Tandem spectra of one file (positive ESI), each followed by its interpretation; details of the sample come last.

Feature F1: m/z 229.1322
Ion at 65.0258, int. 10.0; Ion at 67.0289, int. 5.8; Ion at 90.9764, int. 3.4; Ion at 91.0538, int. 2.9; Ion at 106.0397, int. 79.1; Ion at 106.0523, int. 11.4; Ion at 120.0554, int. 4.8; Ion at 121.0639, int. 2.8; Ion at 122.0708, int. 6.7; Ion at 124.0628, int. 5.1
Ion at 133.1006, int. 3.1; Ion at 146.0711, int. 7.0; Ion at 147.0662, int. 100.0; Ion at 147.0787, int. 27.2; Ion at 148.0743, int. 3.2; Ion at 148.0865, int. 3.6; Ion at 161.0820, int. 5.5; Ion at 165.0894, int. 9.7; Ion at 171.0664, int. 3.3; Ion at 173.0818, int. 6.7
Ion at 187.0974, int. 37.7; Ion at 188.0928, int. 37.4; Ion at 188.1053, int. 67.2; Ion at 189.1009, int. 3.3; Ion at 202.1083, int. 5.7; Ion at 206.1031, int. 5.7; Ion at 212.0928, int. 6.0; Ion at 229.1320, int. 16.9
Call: Fragments with one fitting formula: 173.0818 C9H9N4+, 161.0820 C8H9N4+, 67.0289 C3H3N2+. Elutes at 13.3 min.

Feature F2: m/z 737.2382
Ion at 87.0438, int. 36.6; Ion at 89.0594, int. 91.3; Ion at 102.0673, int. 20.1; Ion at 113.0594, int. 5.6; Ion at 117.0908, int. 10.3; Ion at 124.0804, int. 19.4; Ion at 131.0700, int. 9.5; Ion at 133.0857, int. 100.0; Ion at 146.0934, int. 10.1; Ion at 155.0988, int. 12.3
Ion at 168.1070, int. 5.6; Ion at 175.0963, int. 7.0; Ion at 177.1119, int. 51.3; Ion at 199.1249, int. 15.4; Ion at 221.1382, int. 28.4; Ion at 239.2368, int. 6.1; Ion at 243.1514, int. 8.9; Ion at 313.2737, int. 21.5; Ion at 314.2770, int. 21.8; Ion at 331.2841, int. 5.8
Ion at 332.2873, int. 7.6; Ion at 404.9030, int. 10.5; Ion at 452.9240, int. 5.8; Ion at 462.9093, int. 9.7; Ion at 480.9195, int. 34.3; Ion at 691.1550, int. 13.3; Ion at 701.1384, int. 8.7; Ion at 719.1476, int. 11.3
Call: Fragments with one fitting formula: 133.0857 C6H13O3+, 89.0594 C4H9O2+, 87.0438 C4H7O2+. Often a marker: 133.0857 (polyethylene glycol unit), 89.0594 (polyethylene glycol unit); isomers are possible. Elutes at 14.0 min.

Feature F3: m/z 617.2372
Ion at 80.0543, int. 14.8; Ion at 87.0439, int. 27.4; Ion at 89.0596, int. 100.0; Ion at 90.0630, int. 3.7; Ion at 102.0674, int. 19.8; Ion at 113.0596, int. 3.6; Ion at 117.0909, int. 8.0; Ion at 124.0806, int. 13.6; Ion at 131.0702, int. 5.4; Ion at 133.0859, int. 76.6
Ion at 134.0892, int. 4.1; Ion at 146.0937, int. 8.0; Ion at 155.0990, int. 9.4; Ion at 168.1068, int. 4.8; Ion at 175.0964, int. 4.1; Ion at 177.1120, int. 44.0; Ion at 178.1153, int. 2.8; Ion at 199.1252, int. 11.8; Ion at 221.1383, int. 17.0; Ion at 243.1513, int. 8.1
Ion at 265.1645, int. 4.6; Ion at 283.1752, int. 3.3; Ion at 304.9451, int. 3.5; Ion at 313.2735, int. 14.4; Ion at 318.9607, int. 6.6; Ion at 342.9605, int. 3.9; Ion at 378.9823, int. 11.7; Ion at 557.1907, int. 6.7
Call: Fragments with one fitting formula: 133.0859 C6H13O3+, 89.0596 C4H9O2+, 87.0439 C4H7O2+. Often a marker: 133.0859 (polyethylene glycol unit), 89.0596 (polyethylene glycol unit); isomers are possible. Elutes at 14.0 min.

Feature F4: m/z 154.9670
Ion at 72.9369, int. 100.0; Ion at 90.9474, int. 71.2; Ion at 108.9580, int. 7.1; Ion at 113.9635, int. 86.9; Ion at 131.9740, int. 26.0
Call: Likely inorganic or metal-containing ion. Elutes at 14.2 min.

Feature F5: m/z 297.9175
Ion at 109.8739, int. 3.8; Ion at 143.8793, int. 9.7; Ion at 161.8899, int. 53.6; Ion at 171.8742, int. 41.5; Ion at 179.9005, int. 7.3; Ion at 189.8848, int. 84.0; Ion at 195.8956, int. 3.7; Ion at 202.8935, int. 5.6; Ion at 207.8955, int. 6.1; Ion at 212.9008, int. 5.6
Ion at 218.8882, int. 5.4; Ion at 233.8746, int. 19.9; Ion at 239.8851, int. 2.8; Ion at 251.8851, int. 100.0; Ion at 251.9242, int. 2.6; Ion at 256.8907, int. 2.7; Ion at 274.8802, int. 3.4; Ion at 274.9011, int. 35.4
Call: Likely inorganic or metal-containing ion. Elutes at 14.3 min.

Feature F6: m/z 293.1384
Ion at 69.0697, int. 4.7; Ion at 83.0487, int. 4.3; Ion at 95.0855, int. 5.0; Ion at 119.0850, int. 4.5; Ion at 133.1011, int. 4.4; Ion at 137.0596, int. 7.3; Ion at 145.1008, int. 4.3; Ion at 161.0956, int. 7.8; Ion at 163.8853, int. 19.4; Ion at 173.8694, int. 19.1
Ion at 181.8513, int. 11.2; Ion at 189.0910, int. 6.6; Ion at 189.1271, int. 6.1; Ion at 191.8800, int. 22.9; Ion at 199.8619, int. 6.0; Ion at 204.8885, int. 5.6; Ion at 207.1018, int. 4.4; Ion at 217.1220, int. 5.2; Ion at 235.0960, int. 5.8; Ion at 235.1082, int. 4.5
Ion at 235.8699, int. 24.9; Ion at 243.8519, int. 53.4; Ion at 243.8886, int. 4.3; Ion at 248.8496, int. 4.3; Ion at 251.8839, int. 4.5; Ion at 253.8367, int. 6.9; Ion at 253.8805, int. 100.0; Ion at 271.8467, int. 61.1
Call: Fragments with one fitting formula: 161.0956 C11H13O+, 137.0596 C8H9O2+. Elutes at 14.5 min.

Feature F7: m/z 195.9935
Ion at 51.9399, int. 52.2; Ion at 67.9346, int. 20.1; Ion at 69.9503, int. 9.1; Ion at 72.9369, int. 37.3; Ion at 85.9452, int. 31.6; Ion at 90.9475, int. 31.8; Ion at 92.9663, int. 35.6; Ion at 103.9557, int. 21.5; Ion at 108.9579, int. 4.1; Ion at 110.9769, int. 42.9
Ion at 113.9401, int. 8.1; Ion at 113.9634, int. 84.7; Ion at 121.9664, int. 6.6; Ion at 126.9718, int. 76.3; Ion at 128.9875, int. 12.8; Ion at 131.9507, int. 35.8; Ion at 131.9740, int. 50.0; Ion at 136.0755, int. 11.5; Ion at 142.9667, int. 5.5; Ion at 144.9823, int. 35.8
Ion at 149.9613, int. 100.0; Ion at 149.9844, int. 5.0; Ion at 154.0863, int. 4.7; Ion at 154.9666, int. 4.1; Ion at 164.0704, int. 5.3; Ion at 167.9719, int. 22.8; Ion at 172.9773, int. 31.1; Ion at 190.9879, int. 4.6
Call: Likely inorganic or metal-containing ion. Elutes at 14.6 min.

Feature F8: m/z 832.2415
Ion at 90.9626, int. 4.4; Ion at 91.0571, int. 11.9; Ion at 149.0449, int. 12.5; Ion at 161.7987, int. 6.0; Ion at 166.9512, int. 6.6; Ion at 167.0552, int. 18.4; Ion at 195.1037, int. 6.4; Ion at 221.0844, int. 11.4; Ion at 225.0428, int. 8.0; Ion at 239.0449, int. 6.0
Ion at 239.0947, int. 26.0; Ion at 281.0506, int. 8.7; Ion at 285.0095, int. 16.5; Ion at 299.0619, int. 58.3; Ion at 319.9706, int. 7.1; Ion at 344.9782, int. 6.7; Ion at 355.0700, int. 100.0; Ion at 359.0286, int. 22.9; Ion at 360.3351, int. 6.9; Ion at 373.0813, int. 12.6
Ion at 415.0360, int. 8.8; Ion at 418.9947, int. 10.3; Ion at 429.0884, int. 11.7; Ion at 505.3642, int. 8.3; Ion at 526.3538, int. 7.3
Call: Likely siloxane background ion. Elutes at 15.0 min.

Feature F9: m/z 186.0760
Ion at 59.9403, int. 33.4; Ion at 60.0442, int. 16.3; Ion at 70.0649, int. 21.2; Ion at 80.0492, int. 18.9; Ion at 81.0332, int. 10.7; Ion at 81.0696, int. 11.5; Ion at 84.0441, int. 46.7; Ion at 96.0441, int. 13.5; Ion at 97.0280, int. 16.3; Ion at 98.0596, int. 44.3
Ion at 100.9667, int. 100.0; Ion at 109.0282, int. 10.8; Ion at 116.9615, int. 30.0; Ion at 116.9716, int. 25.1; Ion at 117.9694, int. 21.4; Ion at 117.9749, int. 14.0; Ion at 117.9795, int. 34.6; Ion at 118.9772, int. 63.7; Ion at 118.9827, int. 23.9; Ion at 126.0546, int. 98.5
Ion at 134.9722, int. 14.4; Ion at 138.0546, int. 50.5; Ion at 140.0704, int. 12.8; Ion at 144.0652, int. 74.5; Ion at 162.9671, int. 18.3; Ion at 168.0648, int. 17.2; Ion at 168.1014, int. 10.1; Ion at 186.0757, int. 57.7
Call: Precursor loses H2O to 168.0648, C2H2O to 144.0652, CH2O2 to 140.0704, C2H4O2 to 126.0546. Fragments: 144.0652 C6H10NO3+, 126.0546 C6H8NO2+. Composition C8H12NO4+; not identified further. Elutes at 16.5 min.
Chance of each structure for C8H13NO5 [M+H-H2O]+: CC(=O)NC1C2OCC(O2)C(O)C1O, p=0.12; not listed, p=0.88

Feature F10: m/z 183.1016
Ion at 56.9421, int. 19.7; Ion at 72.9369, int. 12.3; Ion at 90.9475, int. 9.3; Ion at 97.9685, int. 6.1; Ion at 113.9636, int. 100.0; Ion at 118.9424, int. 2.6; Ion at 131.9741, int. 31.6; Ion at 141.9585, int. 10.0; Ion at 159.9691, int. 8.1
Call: Likely inorganic or metal-containing ion. Elutes at 16.6 min.

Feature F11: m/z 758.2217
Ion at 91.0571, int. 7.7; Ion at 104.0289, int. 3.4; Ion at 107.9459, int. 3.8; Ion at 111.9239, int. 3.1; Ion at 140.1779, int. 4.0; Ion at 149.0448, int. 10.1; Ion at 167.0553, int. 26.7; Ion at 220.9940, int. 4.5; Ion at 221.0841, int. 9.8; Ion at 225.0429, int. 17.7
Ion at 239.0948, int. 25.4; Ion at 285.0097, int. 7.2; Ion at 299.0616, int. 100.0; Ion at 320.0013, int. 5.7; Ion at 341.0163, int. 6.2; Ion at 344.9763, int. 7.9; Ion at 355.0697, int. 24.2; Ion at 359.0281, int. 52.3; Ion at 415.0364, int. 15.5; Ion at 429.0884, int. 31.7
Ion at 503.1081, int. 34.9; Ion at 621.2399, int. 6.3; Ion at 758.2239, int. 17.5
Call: Likely siloxane background ion. Elutes at 16.9 min.

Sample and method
Mass spectrometer: Orbitrap Fusion Lumos
Method: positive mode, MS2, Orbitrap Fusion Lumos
Material: marine dissolved organic matter
Data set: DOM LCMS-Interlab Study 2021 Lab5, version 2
